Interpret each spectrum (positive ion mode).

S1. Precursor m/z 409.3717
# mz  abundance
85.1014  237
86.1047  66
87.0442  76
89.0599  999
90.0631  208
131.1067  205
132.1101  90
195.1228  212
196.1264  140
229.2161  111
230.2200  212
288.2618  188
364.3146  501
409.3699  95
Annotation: [M+NH4]+ of C22H46O5; a weak lead is 2-[2-[2-(2-tetradecoxyethoxy)ethoxy]ethoxy]ethanol, CCCCCCCCCCCCCCOCCOCCOCCOCCO or something close to it. Class: Organooxygen compounds. What was isolated is the M+1 isotope of that ion. (p = 0.54). RT 655 s.

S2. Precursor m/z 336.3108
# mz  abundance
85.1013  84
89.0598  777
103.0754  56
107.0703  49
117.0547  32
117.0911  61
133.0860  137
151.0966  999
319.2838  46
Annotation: [M+NH4]+ of C18H38O4; probably Triethylene Glycol Monododecyl Ether, CCCCCCCCCCCCOCCOCCOCCO or a near isomer. Class: Organooxygen compounds. (p = 0.71). RT 655 s.
Chance of each structure for C18H38O4 [M+NH4]+: Triethylene Glycol Monododecyl Ether, CCCCCCCCCCCCOCCOCCOCCO (71%); 2-[2-[2-(10-methylundecoxy)ethoxy]ethoxy]ethanol, CC(C)CCCCCCCCCOCCOCCOCCO (6%); 2-[2-[2-(3-methylundecoxy)ethoxy]ethoxy]ethanol, CCCCCCCCC(C)CCOCCOCCOCCO (5%); 2-[2-[2-(9-methylundecoxy)ethoxy]ethoxy]ethanol, CCC(C)CCCCCCCCOCCOCCOCCO (4%); 2-[2-[2-(5-methylundecoxy)ethoxy]ethoxy]ethanol, CCCCCCC(C)CCCCOCCOCCOCCO (3%); none of these (11%)
Annotated peaks: m/z 319.2838 C18H39O4+; m/z 151.0966 C6H15O4+; m/z 117.0911 C6H13O2+; m/z 107.0703 C4H11O3+; m/z 103.0754 C5H11O2+; m/z 85.1013 C6H13+

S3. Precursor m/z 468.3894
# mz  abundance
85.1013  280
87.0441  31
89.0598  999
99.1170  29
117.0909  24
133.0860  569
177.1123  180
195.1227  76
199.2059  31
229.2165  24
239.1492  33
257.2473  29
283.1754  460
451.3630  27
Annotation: C24H54NO7+; most likely C24H50O7 as [M+NH4]+. No structure assigned. Class: Organooxygen compounds. (p = 0.83). RT 656 s.
Chance of each structure for C24H50O7 [M+NH4]+: Hexaethylene glycol monododecyl ether, CCCCCCCCCCCCOCCOCCOCCOCCOCCOCCO (38%); CCCCCCCCCCC(C)OCCOCCOCCOCCOCCOCCO (in silico) (5%); none of these (57%)
Annotated peaks: m/z 283.1754 C12H27O7+; m/z 195.1227 C8H19O5+; m/z 85.1013 C6H13+

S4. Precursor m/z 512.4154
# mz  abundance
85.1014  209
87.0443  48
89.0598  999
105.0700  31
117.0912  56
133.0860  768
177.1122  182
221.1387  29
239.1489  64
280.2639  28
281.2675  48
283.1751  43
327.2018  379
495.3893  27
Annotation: [M+NH4]+ of C26H54O8; a weak lead is Dodecylheptaglycol, CCCCCCCCCCCCOCCOCCOCCOCCOCCOCCOCCO or something close to it. Class: Organooxygen compounds. (p = 0.68). RT 656 s.
Chance of each structure for C26H54O8 [M+NH4]+: Dodecylheptaglycol, CCCCCCCCCCCCOCCOCCOCCOCCOCCOCCOCCO (68%); none of these (32%)
Annotated peaks: m/z 327.2018 C14H31O8+; m/z 283.1751 C12H27O7+; m/z 239.1489 C10H23O6+; m/z 177.1122 C8H17O4+; m/z 133.0860 C6H13O3+; m/z 117.0912 C6H13O2+; m/z 89.0598 C4H9O2+; m/z 87.0443 C4H7O2+; m/z 85.1014 C6H13+

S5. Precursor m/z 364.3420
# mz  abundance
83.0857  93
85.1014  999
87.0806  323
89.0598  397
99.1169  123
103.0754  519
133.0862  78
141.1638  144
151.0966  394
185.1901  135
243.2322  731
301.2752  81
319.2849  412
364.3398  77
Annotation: Tentative composition C20H46NO4+. (p = 0.82). RT 657 s.
Annotated peaks: m/z 364.3398 C20H46NO4+ (precursor); m/z 319.2849 C18H39O4+; m/z 185.1901 C12H25O+; m/z 151.0966 C6H15O4+; m/z 141.1638 C10H21+; m/z 103.0754 C5H11O2+; m/z 99.1169 C7H15+; m/z 87.0806 C5H11O+; m/z 85.1014 C6H13+; m/z 83.0857 C6H11+

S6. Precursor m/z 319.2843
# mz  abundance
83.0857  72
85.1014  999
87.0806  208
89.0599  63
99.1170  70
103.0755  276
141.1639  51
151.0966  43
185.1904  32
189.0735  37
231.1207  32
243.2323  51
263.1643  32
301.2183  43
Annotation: [M+H]+ of C18H38O4; a weak lead is Triethylene Glycol Monododecyl Ether, CCCCCCCCCCCCOCCOCCOCCO or something close to it. Class: Organooxygen compounds. (p = 0.57). RT 657 s.
Annotated peaks: m/z 243.2323 C15H31O2+; m/z 151.0966 C6H15O4+; m/z 141.1639 C10H21+; m/z 103.0755 C5H11O2+; m/z 99.1170 C7H15+; m/z 87.0806 C5H11O+; m/z 85.1014 C6H13+; m/z 83.0857 C6H11+

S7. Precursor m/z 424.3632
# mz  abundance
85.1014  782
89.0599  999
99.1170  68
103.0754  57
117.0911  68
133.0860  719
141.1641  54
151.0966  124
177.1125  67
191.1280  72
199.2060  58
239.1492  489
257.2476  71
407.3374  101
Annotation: [M+NH4]+ of C22H46O6; probably Laureth-5, CCCCCCCCCCCCOCCOCCOCCOCCOCCO or a near isomer. Class: Organooxygen compounds. (p = 0.80). RT 657 s.
Chance of each structure for C22H46O6 [M+NH4]+: Laureth-5, CCCCCCCCCCCCOCCOCCOCCOCCOCCO (80%); none of these (20%)
Annotated peaks: m/z 407.3374 C22H47O6+; m/z 239.1492 C10H23O6+; m/z 199.2060 C13H27O+; m/z 191.1280 C9H19O4+; m/z 151.0966 C6H15O4+; m/z 141.1641 C10H21+; m/z 117.0911 C6H13O2+; m/z 103.0754 C5H11O2+; m/z 99.1170 C7H15+; m/z 85.1014 C6H13+

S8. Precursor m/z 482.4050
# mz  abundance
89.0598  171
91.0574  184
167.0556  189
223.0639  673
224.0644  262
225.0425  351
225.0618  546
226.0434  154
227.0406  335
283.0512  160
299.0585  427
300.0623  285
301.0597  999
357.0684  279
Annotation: C25H56NO7+; most likely C25H52O7 as [M+NH4]+. No structure assigned. Much of the strong signal is not assigned to this ion. RT 658 s.

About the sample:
Source given for the study: environmental samples
MS platform: Q Exactive
Study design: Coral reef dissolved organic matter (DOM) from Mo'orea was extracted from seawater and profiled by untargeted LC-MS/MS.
Setting: coral reef, Mo'orea
Method: Q Exactive LC-MS/MS, PPL extract
Material: seawater DOM (PPL extract)
Data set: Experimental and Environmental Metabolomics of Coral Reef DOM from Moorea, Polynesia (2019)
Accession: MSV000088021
